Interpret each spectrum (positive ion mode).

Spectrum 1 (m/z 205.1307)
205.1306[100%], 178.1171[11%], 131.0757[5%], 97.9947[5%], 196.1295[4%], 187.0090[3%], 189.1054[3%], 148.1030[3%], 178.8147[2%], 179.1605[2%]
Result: Best ion formula, uncertain: C10H18N2NaO+. A better scan would help confirm this. RT = 203 s

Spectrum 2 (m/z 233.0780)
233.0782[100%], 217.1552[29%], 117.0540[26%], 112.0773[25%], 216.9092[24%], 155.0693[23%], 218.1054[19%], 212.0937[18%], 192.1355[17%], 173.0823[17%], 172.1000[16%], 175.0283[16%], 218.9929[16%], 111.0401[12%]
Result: Best ion formula, uncertain: C11H14NaO4+. This ion alone may not settle the call. Much of the strong signal is not assigned to this ion. RT = 203 s

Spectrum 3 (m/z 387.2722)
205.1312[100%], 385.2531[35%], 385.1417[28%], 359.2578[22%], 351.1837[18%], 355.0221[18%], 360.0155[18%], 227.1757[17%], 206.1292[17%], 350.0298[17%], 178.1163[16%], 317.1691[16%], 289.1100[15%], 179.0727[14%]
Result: Composition C20H36N4NaO2+; not identified further. A better scan would help confirm this. Much of the strong signal is not assigned to this ion. RT = 203 s

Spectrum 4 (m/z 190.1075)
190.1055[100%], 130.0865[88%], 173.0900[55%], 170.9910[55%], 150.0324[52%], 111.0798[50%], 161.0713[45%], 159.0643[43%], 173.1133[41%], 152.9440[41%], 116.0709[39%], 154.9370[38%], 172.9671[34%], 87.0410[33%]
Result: Best ion formula, uncertain: C8H16NO4+. RT = 207 s

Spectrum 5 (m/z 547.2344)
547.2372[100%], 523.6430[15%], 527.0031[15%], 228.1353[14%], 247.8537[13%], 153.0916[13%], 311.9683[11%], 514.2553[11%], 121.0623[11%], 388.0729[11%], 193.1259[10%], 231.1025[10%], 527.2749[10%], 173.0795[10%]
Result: Best ion formula, uncertain: C23H40NaO13+. This ion alone may not settle the call. RT = 208 s

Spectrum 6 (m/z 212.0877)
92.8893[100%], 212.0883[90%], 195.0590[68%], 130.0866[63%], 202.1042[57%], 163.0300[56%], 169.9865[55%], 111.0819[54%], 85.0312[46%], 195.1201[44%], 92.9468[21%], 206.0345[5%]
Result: Best ion formula, uncertain: C8H15NNaO4+. This ion alone may not settle the call. RT = 211 s

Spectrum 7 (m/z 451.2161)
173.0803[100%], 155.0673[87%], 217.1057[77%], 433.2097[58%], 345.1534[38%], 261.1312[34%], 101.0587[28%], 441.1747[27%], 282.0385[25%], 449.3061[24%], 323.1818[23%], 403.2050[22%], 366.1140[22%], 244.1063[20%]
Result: Composition C20H35O11+; not identified further. A better scan would help confirm this. Much of the strong signal is not assigned to this ion. RT = 214 s

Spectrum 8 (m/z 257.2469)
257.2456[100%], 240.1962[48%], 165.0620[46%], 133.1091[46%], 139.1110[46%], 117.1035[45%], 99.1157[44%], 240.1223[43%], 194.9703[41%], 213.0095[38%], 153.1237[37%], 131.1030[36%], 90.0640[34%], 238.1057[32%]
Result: Best ion formula, uncertain: C16H33O2+. A better scan would help confirm this. Much of the strong signal is not assigned to this ion. RT = 214 s

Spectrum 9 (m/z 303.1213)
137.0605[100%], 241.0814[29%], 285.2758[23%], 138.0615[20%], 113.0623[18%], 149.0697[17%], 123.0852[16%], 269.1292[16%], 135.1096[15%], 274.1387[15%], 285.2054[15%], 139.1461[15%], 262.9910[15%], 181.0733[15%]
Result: Best ion formula, uncertain: C17H19O5+. A better scan would help confirm this. Much of the strong signal is not assigned to this ion. RT = 215 s

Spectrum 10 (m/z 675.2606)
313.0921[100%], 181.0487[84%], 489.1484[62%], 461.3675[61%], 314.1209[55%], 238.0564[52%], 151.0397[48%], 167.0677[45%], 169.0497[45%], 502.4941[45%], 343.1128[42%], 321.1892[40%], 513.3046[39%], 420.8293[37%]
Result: [M+H]+ of C34H42O14; a weak lead is COc1cc(CC(CO)C(CO)Cc2ccc(OC3OC(COC(=O)c4ccc(O)c(OC)c4)C(O)C(O)C3O)c(OC)c2)ccc1O or something close to it. Class: Lignan glycosides. A better scan would help confirm this. Confidence 0.52. RT = 218 s.
Possible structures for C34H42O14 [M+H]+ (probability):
- COc1cc(CC(CO)C(CO)Cc2ccc(OC3OC(COC(=O)c4ccc(O)c(OC)c4)C(O)C(O)C3O)c(OC)c2)ccc1O: 39%
- other: 61%
Annotated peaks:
- 151.0397 C8H7O3+
- 169.0497 C8H9O4+
- 181.0487 C9H9O4+
- 313.0921 C14H17O8+
- 321.1892 C15H29O7+
- 343.1128 C26H15O+

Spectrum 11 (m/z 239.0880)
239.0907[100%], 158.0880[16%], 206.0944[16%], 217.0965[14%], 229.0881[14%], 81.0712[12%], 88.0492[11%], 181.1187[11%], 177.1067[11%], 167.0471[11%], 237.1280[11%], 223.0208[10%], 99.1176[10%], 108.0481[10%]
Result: Best ion formula, uncertain: C10H16NaO5+. This ion alone may not settle the call. RT = 218 s

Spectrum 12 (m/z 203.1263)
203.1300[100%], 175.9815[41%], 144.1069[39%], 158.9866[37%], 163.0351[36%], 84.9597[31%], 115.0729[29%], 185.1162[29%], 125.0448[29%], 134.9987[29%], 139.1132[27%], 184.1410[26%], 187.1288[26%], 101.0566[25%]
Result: Mass differences fit H2O to 185.1162. RT = 219 s

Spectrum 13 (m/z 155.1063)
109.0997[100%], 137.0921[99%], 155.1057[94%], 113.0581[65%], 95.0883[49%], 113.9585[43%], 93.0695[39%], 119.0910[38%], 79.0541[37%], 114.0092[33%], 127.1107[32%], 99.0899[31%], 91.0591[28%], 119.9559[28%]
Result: Composition C9H15O2+; not identified further. RT = 221 s

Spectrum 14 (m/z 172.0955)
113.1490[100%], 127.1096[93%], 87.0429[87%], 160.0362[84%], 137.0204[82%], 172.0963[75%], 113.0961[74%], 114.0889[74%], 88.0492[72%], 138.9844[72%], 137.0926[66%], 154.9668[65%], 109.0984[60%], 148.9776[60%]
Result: Best ion formula, uncertain: C8H14NO3+. A better scan would help confirm this. Much of the strong signal is not assigned to this ion. RT = 222 s

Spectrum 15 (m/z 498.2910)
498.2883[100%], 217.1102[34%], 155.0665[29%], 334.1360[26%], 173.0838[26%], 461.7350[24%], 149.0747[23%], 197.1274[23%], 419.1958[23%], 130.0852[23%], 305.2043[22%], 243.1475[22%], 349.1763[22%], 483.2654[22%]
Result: Composition C22H44NO11+; not identified further. A better scan would help confirm this. RT = 223 s

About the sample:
Sample origin: Homo sapiens
Acquired on: maXis
Sample: material: skin swab, Face; clinical group: healthy; time: week 0; treatment: personal products before study; method: C18 positive ESI, maXis Q-TOF
Study: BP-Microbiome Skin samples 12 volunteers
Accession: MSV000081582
